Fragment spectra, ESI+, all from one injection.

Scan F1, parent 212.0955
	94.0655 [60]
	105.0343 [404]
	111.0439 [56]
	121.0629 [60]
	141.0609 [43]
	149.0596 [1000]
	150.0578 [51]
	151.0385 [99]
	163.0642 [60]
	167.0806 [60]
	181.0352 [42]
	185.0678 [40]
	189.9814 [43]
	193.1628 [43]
Fragments with one fitting formula: 94.0655 C6H8N+. Observed at 0.9 min.

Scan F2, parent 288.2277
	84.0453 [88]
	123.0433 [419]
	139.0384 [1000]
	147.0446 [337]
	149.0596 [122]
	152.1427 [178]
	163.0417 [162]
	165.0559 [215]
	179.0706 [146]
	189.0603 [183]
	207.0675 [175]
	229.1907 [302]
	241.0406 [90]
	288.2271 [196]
Fragments with one fitting formula: 152.1427 C10H18N+. Observed at 1.7 min.

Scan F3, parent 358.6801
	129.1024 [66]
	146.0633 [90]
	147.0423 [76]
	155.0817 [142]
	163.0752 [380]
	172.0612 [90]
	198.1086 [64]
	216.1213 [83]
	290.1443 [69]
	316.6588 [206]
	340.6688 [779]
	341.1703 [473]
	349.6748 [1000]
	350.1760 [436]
Losses from the precursor: H2O to 340.6688. Fragments with one fitting formula: 155.0817 C7H11N2O2+, 129.1024 C6H13N2O+. Observed at 2.3 min.

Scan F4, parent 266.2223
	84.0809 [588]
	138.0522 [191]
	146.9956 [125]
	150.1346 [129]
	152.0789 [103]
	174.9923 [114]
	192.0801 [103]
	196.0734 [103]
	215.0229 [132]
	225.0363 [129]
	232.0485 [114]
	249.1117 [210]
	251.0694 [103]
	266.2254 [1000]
Fragments with one fitting formula: 84.0809 C5H10N+. Possible markers: 84.0809 (lysine or pipecolate immonium). Observed at 2.4 min.

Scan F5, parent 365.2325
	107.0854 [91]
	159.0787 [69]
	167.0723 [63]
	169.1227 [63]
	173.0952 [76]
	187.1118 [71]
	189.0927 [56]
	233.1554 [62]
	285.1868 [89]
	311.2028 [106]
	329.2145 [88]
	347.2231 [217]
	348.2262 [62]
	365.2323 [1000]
Likely formula C21H32O5 ([M+H]+, ion C21H33O5+). Observed at 2.8 min.

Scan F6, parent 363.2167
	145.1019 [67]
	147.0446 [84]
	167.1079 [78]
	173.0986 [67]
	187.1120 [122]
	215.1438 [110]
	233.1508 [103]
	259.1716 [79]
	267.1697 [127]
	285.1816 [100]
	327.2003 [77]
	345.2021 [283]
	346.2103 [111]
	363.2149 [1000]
Likely formula C21H30O5 ([M+H]+, ion C21H31O5+). Observed at 3.0 min.

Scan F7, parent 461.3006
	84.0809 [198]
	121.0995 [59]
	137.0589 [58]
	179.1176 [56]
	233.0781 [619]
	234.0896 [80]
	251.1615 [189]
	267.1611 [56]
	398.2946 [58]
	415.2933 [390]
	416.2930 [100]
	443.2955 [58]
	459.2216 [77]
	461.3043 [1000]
Losses from the precursor: CH2O2 to 415.2933. Fragments with one fitting formula: 84.0809 C5H10N+. Possible markers: 84.0809 (lysine or pipecolate immonium). Observed at 3.7 min.

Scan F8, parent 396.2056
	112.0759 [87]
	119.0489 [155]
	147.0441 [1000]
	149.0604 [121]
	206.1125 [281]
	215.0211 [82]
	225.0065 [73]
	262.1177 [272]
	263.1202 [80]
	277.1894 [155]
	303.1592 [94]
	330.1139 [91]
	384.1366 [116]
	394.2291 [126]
Fragments with one fitting formula: 112.0759 C6H10NO+. Observed at 3.8 min.

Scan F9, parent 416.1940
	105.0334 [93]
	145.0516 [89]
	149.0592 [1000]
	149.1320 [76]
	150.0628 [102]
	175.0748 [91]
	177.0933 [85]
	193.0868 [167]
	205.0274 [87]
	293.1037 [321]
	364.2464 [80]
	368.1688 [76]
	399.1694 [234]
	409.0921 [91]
Tentative composition C20H26N5O5+. A better scan would help confirm this. Estimated probability 0.83. Observed at 3.8 min.
Peaks: 293.1037 C18H15NO3+•; 193.0868 C11H13O3+; 175.0748 C11H11O2+; 149.1320 C11H17+; 149.0592 C9H9O2+; 145.0516 C7H5N4+; 105.0334 C7H5O+

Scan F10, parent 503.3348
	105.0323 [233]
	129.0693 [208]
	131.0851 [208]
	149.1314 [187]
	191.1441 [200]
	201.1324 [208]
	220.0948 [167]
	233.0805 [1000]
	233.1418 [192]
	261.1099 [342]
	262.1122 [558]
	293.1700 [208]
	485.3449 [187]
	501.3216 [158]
Fragments with one fitting formula: 131.0851 C10H11+, 129.0693 C10H9+. Observed at 4.4 min.

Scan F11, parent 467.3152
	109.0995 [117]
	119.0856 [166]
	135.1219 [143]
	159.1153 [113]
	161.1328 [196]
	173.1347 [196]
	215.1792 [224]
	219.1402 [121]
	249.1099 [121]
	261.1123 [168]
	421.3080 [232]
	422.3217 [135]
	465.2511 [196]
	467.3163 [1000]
Tentative composition C30H43O4+. This ion alone may not settle the call. Observed at 4.4 min.

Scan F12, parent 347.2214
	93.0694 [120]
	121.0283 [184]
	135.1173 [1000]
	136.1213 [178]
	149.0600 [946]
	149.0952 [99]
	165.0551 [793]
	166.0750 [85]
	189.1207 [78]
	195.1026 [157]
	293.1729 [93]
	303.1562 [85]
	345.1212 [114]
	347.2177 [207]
Tentative composition C21H31O4+. Estimated probability 0.87. Observed at 4.5 min.
Peaks: 347.2177 precursor; 165.0551 C9H9O3+; 149.0952 C10H13O+; 149.0600 C9H9O2+; 135.1173 C10H15+; 121.0283 C7H5O2+; 93.0694 C7H9+

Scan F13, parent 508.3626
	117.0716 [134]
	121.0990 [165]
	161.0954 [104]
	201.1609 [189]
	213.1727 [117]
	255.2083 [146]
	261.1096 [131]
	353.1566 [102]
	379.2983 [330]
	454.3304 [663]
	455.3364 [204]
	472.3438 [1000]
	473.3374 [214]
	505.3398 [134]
Tentative composition C29H50NO6+. A better scan would help confirm this. Observed at 4.8 min.

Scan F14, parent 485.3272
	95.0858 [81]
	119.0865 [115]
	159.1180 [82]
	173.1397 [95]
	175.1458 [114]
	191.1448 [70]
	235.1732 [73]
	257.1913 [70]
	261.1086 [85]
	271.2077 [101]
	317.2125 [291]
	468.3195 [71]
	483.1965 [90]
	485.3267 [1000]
Fragments with one fitting formula: 173.1397 C7H17N4O+, 95.0858 C7H11+. Observed at 5.1 min.

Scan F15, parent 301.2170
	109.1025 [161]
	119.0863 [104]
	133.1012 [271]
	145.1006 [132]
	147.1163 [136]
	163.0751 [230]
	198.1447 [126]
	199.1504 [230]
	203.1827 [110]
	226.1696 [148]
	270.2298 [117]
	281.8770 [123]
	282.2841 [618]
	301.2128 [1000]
Fragments with one fitting formula: 147.1163 C11H15+, 145.1006 C11H13+, 133.1012 C10H13+. Observed at 5.7 min.

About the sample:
Sample origin: Homo sapiens
MS platform: maXis
Material: feces
Dataset: Danone fermentation study
